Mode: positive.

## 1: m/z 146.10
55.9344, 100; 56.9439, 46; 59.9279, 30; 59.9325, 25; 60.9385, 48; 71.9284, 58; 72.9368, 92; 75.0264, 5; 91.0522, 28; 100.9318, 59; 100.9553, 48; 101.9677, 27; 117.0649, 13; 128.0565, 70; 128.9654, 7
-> Reads as inorganic or metal-containing ion. Estimated probability 0.80. RT 359 s.

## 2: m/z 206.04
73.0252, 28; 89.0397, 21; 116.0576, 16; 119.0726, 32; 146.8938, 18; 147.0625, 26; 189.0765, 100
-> Reads as siloxane background ion. This scan alone may not settle the call. Estimated probability 0.93. RT 358 s.

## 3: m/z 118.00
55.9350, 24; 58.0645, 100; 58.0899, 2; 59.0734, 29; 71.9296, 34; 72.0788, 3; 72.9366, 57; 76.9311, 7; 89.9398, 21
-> Reads as inorganic or metal-containing ion. Estimated probability 0.80. RT 359 s.

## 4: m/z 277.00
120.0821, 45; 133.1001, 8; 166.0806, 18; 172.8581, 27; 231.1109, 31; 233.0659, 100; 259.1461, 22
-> Reads as inorganic or metal-containing ion. This scan alone may not settle the call. Estimated probability 0.78. RT 359 s.

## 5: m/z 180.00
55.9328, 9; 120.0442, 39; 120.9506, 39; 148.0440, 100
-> Reads as inorganic or metal-containing ion. This scan alone may not settle the call. Estimated probability 0.78. RT 359 s.

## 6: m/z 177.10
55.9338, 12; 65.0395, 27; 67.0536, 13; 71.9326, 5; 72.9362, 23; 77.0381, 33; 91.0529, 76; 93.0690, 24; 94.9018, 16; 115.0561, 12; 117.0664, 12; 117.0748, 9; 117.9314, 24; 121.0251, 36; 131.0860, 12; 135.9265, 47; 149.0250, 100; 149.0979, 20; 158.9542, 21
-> By mass alone: 77.0381 C6H5+. RT 359 s.

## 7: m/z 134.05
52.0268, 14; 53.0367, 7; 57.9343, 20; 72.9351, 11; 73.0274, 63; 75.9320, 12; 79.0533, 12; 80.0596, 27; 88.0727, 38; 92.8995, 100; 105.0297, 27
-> Reads as inorganic or metal-containing ion. This scan alone may not settle the call. Estimated probability 0.78. RT 358 s.

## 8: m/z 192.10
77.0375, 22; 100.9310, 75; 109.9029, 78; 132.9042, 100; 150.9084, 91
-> Reads as inorganic or metal-containing ion. This scan alone may not settle the call. Estimated probability 0.78. RT 358 s.

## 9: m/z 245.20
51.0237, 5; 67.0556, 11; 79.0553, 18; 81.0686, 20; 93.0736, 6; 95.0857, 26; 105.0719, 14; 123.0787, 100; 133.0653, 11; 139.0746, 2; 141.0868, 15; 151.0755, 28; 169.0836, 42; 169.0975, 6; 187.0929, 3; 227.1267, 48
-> Reads as inorganic or metal-containing ion. This scan alone may not settle the call. Estimated probability 0.78. RT 360 s.

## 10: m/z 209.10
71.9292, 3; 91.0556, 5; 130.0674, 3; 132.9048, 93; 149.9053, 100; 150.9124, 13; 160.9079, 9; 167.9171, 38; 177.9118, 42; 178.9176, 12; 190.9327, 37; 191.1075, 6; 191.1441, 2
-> Reads as inorganic or metal-containing ion. Estimated probability 0.80. RT 360 s.

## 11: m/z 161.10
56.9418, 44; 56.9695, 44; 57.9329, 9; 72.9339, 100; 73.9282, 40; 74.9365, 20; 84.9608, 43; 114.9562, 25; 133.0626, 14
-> Reads as inorganic or metal-containing ion. This scan alone may not settle the call. Estimated probability 0.78. RT 359 s.

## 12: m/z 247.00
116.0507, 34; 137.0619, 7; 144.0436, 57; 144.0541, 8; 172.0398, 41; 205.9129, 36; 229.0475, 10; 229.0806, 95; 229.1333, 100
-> Reads as inorganic or metal-containing ion. This scan alone may not settle the call. Estimated probability 0.78. RT 360 s.

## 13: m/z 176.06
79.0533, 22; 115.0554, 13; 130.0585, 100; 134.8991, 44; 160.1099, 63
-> Reads as inorganic or metal-containing ion. This scan alone may not settle the call. Estimated probability 0.78. RT 358 s.

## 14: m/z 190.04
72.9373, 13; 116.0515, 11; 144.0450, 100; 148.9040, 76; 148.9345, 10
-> Reads as inorganic or metal-containing ion. This scan alone may not settle the call. Estimated probability 0.78. RT 358 s.

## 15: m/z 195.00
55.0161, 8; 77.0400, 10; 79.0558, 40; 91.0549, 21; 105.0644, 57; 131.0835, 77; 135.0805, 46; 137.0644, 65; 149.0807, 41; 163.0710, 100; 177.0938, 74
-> Unknown. RT 359 s.

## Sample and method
Sample origin: Mus musculus
Acquired on: ABI Sciex 5600 TripleTOF
Study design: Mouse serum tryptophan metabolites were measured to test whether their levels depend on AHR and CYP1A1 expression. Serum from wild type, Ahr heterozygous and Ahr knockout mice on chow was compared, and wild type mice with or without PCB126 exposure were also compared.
Treatment: none (chow diet)
Genotype: Ahr heterozygous (Ahr+/-)
Material: serum
Data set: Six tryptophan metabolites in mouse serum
